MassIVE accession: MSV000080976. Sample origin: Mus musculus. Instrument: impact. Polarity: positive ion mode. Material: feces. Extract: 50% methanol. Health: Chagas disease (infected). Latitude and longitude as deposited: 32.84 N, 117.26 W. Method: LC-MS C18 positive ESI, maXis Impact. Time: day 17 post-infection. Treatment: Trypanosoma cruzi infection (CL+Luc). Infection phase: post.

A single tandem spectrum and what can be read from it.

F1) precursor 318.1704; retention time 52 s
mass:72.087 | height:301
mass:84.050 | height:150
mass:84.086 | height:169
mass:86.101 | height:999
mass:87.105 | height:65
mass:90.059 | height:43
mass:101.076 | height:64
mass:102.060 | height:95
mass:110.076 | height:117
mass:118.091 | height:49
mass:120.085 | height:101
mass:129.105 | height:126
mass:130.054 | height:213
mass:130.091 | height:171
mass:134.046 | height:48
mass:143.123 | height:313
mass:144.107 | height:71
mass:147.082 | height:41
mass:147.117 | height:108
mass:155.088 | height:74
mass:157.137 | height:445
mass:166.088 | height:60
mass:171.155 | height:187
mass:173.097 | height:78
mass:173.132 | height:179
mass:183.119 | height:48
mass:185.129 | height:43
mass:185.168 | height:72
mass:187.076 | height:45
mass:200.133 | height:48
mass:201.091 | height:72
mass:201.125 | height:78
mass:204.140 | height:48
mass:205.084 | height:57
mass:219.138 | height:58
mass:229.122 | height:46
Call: Ion formula probably C13H24N3O6+. This scan alone may not settle the call. Much of the strong signal is not assigned to this ion.
